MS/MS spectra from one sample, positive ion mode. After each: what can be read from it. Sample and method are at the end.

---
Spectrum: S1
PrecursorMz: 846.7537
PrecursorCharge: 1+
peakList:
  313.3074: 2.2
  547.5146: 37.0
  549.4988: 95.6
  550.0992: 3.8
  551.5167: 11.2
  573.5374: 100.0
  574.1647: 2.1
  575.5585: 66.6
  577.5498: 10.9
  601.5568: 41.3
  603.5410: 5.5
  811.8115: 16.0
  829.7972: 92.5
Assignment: Ion formula probably C53H100NO6+. RT = 27.4 min

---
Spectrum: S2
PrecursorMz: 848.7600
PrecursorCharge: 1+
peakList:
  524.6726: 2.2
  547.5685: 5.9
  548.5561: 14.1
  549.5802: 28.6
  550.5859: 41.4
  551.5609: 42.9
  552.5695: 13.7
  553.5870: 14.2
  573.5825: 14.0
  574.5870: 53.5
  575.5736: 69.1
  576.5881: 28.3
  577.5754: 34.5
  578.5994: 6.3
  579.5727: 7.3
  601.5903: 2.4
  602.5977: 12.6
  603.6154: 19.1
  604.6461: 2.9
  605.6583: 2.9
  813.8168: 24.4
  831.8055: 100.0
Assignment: Ion formula probably C53H100NO6+. What was isolated is the M+2 isotope of that ion. RT = 27.4 min

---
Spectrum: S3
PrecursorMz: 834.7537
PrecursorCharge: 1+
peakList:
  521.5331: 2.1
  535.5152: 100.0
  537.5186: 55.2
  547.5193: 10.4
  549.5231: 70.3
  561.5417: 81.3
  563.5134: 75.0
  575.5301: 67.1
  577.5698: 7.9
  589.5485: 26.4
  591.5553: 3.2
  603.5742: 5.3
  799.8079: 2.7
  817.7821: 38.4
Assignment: The ion is C52H100NO6+. This scan alone may not settle the call. RT = 27.5 min

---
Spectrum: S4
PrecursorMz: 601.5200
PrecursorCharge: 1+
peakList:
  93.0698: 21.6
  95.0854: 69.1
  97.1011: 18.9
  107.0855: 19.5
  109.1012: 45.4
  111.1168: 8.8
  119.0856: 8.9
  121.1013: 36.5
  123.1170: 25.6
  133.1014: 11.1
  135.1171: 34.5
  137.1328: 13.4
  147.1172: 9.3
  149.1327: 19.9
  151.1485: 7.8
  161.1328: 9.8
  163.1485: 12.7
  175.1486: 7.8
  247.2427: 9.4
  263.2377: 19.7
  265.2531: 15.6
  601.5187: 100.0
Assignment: Likely formula C39H70O5 ([M+H-H2O]+, ion C39H69O4+). (p = 0.84). RT = 27.5 min.
Peak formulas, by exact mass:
93.0698 = C7H9+
95.0854 = C7H11+
97.1011 = C7H13+
107.0855 = C8H11+
109.1012 = C8H13+
111.1168 = C8H15+
119.0856 = C9H11+
121.1013 = C9H13+
123.1170 = C9H15+
133.1014 = C10H13+
135.1171 = C10H15+
137.1328 = C10H17+
147.1172 = C11H15+
149.1327 = C11H17+
151.1485 = C11H19+
161.1328 = C12H17+
163.1485 = C12H19+
175.1486 = C13H19+
247.2427 = C18H31+
263.2377 = C18H31O+
265.2531 = C18H33O+
601.5187 = C39H69O4+ precursor

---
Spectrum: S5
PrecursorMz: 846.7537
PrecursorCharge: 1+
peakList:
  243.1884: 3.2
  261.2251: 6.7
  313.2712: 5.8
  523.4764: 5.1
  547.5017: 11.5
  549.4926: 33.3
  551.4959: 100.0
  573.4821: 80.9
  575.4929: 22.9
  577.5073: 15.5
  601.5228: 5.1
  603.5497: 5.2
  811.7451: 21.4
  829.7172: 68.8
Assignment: Ion formula probably C53H100NO6+. This scan alone may not settle the call. RT = 27.5 min

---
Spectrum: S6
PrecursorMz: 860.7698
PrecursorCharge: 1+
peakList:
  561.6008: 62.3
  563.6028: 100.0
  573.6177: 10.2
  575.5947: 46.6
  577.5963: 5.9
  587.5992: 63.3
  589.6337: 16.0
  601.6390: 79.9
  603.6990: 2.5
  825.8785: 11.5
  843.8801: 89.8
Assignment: Ion formula probably C54H102NO6+. This scan alone may not settle the call. RT = 27.5 min

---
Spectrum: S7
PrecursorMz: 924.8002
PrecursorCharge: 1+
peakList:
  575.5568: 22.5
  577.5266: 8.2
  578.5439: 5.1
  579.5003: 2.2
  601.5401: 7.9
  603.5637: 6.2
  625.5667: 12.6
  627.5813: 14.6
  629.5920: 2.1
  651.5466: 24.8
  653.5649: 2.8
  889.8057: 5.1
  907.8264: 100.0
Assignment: Ion formula probably C59H106NO6+. Much of the strong signal is not assigned to this ion. RT = 27.5 min

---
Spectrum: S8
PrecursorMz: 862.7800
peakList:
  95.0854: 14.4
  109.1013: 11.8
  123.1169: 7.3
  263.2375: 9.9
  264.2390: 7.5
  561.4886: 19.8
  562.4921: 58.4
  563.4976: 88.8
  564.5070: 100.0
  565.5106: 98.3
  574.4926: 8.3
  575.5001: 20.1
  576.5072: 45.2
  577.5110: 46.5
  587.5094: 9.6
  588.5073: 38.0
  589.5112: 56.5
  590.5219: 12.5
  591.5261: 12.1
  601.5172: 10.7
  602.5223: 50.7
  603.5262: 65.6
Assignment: Ion formula probably C54H102NO6+. What was isolated is the M+2 isotope of that ion. RT = 27.5 min

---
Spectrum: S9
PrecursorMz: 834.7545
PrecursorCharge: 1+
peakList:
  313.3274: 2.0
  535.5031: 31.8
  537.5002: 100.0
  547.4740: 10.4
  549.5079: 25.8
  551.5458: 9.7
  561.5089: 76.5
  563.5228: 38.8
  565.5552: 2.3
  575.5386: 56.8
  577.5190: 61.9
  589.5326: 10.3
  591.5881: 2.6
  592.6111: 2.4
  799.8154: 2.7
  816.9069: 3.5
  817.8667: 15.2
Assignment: The ion is C52H100NO6+. RT = 27.6 min

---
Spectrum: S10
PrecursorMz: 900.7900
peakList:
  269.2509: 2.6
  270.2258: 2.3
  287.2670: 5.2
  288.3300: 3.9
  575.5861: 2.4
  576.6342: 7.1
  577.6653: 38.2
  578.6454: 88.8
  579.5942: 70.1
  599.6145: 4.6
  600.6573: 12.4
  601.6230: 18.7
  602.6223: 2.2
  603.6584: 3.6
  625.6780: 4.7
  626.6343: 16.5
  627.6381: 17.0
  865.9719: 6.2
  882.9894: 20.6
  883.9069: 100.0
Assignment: Ion formula probably C57H104NO6+. What was isolated is the M+2 isotope of that ion. RT = 27.6 min

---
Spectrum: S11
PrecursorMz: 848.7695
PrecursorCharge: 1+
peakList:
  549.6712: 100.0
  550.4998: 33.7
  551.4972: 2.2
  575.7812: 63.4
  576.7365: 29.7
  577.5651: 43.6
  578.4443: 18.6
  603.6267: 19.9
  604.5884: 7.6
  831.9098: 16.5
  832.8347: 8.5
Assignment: The ion is C53H102NO6+. This scan alone may not settle the call. RT = 27.7 min

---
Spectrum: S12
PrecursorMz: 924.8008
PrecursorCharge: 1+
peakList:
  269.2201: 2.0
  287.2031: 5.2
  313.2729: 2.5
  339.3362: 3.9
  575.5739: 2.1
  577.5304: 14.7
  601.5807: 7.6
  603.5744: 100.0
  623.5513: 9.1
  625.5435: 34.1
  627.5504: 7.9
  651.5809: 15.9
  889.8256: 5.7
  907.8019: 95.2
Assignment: The ion is C59H106NO6+. This scan alone may not settle the call. (p = 0.97). RT = 27.7 min.
Peak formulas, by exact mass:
907.8019 = C59H105NO5+•

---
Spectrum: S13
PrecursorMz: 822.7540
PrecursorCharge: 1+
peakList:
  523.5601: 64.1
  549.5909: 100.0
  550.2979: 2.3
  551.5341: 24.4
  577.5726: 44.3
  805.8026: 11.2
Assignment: Ion formula probably C51H100NO6+. This scan alone may not settle the call. RT = 27.7 min

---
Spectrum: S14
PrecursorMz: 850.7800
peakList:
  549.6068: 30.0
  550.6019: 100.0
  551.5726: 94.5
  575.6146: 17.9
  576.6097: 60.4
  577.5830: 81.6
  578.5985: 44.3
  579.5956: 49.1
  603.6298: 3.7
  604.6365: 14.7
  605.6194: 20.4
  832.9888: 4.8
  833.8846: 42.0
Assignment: Ion formula probably C53H102NO6+. What was isolated is the M+2 isotope of that ion. RT = 27.7 min

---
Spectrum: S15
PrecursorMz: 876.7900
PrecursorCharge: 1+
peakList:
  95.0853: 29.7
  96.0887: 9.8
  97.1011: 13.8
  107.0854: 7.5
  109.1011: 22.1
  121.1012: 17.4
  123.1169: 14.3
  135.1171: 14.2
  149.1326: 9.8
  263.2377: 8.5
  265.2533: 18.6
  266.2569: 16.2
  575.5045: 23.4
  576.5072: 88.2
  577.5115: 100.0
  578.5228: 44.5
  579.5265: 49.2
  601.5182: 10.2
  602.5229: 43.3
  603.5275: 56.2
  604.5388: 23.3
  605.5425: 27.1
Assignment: Ion formula probably C55H104NO6+. What was isolated is the M+2 isotope of that ion. RT = 27.7 min

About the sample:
MS platform: LTQ Velos ETD
Run type: pooled QC
Method: LC-MS/MS lipidomics, positive mode
Project: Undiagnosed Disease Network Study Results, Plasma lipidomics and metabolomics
